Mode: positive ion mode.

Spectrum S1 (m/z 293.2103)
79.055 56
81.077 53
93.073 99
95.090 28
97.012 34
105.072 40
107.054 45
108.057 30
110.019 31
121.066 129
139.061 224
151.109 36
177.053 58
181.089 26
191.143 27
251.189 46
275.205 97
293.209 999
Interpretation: Tentative composition C18H29O3+. This scan alone may not settle the call. Observed at 6.6 min.

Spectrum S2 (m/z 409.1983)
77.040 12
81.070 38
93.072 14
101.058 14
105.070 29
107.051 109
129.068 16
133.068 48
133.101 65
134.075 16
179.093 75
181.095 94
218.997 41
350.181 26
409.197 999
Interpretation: Ion formula C23H30NaO5+; adduct and structure open. This ion alone may not settle the call. Observed at 6.6 min.

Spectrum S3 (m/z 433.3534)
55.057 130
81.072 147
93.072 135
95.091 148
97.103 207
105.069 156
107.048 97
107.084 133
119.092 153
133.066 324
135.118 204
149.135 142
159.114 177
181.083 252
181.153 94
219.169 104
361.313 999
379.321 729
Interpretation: Tentative composition C24H49O6+. Observed at 6.6 min.
Peaks:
- 379.321 C24H43O3+ (3 H2O lost)
- 361.313 C24H41O2+ (H8O4 lost)
- 135.118 C10H15+
- 133.066 C9H9O+
- 107.084 C8H11+
- 107.048 C7H7O+
- 105.069 C8H9+
Ranked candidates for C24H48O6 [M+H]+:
- Tetrasclerol F, CCCCCCCCCC(O)C(O)CCC(O)C(O)CCCCCCCCC(=O)O: 0.20
- none of these: 0.80

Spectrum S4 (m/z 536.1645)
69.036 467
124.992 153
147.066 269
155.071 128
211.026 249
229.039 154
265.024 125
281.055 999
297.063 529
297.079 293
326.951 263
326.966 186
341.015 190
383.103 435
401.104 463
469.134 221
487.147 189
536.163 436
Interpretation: Likely siloxane background ion. This scan alone may not settle the call. Observed at 6.6 min.

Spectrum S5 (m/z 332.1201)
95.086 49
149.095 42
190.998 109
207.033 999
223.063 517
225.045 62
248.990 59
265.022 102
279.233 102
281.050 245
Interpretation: Likely siloxane background ion. Observed at 6.6 min.

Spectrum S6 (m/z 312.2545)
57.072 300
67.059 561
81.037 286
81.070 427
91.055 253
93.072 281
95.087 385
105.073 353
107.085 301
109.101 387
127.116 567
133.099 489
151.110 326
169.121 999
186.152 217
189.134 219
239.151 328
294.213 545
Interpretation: Tentative composition C18H34NO3+. Observed at 6.6 min.

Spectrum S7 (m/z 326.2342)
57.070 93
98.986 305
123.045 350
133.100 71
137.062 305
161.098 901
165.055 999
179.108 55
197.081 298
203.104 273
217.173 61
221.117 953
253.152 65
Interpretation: Tentative composition C18H32NO4+. This scan alone may not settle the call. Much of the strong signal is not assigned to this ion. Observed at 6.6 min.

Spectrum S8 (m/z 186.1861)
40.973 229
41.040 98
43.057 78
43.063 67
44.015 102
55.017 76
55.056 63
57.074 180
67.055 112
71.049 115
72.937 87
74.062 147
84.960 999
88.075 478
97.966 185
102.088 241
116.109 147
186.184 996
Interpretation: Ion formula C11H24NO+; adduct and structure open. Observed at 6.6 min.

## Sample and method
Source given for the study: unidentified soil organisms
MS platform: TripleTOF 5600
This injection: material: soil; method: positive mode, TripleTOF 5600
Data set: Nitrogen deposition soil samples
Tags: untargeted soil metabolomics
MassIVE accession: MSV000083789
